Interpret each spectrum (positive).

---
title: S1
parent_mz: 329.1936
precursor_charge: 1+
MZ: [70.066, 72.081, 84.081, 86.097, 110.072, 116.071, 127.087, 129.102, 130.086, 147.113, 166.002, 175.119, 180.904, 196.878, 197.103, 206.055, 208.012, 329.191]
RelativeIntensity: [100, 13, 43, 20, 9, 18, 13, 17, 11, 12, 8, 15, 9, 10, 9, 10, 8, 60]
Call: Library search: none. Formula candidates: C13H25N6O4+ 0.41. By mass alone: 147.113 C6H15N2O2+, 116.071 C5H10NO2+, 110.072 C5H8N3+, 86.097 C5H12N+, 84.081 C5H10N+, 72.081 C4H10N+, 70.066 C4H8N+. Often a marker: 84.081 (lysine or pipecolate immonium), 70.066 (proline immonium); isomers are possible. RT = 20 s

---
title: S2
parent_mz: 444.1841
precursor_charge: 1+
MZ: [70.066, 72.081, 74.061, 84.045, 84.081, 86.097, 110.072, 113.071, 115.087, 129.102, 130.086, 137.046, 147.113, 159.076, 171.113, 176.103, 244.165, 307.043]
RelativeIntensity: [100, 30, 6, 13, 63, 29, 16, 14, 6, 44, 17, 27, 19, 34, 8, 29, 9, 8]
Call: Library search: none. Formula: undetermined. By mass alone: 159.076 C6H11N2O3+, 147.113 C6H15N2O2+, 115.087 C5H11N2O+, 113.071 C5H9N2O+, 110.072 C5H8N3+, 86.097 C5H12N+, 84.081 C5H10N+, 84.045 C4H6NO+, 74.061 C3H8NO+, 72.081 C4H10N+, 70.066 C4H8N+. Often a marker: 110.072 (histidine immonium), 86.097 (leucine or isoleucine immonium), 84.081 (lysine or pipecolate immonium); isomers are possible. RT = 25 s

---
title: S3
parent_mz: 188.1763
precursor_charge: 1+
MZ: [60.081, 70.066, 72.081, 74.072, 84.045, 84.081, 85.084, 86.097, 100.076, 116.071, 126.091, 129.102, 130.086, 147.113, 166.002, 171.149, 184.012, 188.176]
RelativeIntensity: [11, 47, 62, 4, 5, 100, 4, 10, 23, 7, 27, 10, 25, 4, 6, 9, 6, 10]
label: ["C3H10N+", "C4H8N+", "C4H10N+", null, "C4H6NO+", "C5H10N+", null, "C5H12N+", "C5H10NO+ (C4H12N2 lost)", null, null, "C6H13N2O+ (C3H9N lost)", null, null, null, "C9H19N2O+ (NH3 lost)", null, "C9H22N3O+ precursor"]
Call: Tentatively N1-Acetylspermidine, CC(=O)NCCCNCCCCN (C9H21N3O, [M+H]+). (p = 0.63). RT = 19 s.
Candidates for C9H21N3O [M+H]+, with the chance of each: N1-Acetylspermidine, CC(=O)NCCCNCCCCN, p=63%; N8-Acetylspermidine, CC(=O)NCCCCNCCCN, p=3%; something else, p=34%

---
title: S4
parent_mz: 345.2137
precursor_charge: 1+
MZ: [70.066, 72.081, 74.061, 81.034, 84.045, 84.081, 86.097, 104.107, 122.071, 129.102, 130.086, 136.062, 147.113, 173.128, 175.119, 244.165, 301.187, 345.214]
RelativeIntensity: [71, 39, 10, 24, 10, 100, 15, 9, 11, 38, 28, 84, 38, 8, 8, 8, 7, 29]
label: ["C4H8N+", "C4H10N+", "C3H8NO+", "C5H5O+", "C4H6NO+", "C5H10N+", "C5H12N+", "C5H14NO+", "C6H8N3+", "C6H13N2O+", "C6H12NO2+", null, "C6H15N2O2+", "C8H17N2O2+", "C6H15N4O2+", "C11H22N3O3+", "C13H25N4O4+ (C2H4O lost)", "C15H29N4O5+ precursor"]
Call: C15H29N4O5+; most likely C15H28N4O5 as [M+H]+. No structure assigned. (p = 0.78). RT = 21 s

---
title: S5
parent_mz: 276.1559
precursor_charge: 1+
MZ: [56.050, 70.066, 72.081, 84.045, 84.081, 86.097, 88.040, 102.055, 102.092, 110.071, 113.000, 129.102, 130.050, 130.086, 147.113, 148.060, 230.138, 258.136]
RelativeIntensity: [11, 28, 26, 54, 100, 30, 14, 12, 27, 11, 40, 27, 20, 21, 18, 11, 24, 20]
label: ["C3H6N+", "C4H8N+", "C4H10N+", "C4H6NO+", "C5H10N+", "C5H12N+", "C3H6NO2+", "C4H8NO2+", "C5H12NO+", "C5H8N3+", null, "C6H13N2O+", "C5H8NO3+", "C6H12NO2+", "C6H15N2O2+", "C5H10NO4+", null, null]
Call: C11H22N3O5+; most likely C11H21N3O5 as [M+H]+. No structure assigned. Likely class: Carboxylic acids and derivatives. (p = 0.77). RT = 23 s.
Candidates for C11H21N3O5 [M+H]+, with the chance of each: lysylglutamic acid, NCCCCC(N)C(=O)NC(CCC(=O)O)C(=O)O, p=20%; gamma-Glutamyllysine, NCCCCC(NC(=O)CCC(N)C(=O)O)C(=O)O, p=10%; H-Glu-Lys-OH, NCCCCC(NC(=O)C(N)CCC(=O)O)C(=O)O, p=8%; NC(CCCCNC(=O)CCC(N)C(=O)O)C(=O)O, p=6%; something else, p=56%

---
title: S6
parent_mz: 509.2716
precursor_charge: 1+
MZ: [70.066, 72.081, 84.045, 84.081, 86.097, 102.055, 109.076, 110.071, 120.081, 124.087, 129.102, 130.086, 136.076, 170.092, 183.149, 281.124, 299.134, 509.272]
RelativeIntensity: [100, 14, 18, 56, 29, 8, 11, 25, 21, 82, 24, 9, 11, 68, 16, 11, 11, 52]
label: ["C4H8N+", "C4H10N+", "C4H6NO+", "C5H10N+", "C5H12N+", "C4H8NO2+", "C6H9N2+", "C5H8N3+", "C8H10N+", "C6H10N3+", "C6H13N2O+", "C6H12NO2+", "C8H10NO+", "C7H12N3O2+", "C10H19N2O+", "C12H17N4O4+", null, "C23H37N6O7+ precursor"]
Call: C23H37N6O7+; most likely C23H36N6O7 as [M+H]+. No structure assigned. Likely class: Polypeptides. (p = 0.90). RT = 30 s.
Candidates for C23H36N6O7 [M+H]+, with the chance of each: CCC(C)C(NC(=O)C1CCCN1)C(=O)NC(CCC(=O)O)C(=O)NC(Cc1cn(C)cn1)C(=O)O (in silico), p=16%; CC(C)CC(NC(=O)C1CCCN1)C(=O)NC(CCC(=O)O)C(=O)NC(Cc1cn(C)cn1)C(=O)O (in silico), p=5%; something else, p=79%

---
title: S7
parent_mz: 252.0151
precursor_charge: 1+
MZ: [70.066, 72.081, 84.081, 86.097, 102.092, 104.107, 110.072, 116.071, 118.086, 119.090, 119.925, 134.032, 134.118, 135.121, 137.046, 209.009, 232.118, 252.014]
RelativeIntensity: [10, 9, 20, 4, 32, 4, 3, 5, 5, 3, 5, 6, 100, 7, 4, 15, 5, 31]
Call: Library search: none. Formula: undetermined. Neutral losses: HNCO to 209.009. RT = 18 s

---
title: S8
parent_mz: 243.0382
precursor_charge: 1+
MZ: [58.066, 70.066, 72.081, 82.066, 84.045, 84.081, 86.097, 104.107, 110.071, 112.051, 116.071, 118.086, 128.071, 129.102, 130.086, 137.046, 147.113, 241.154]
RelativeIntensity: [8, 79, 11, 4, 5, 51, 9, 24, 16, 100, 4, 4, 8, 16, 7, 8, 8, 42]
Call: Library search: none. Formula: undetermined. By mass alone: 112.051 C4H6N3O+, 110.071 C5H8N3+, 58.066 C3H8N+. Often a marker: 110.071 (histidine immonium); isomers are possible. RT = 22 s

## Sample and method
Organism or sample type: Mus musculus
MS platform: Q Exactive Plus
Treatment: benznidazole
Material: large intestine tissue
Intestine segment position: B
Health: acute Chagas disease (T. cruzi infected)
Time: 10 days of treatment
Dataset: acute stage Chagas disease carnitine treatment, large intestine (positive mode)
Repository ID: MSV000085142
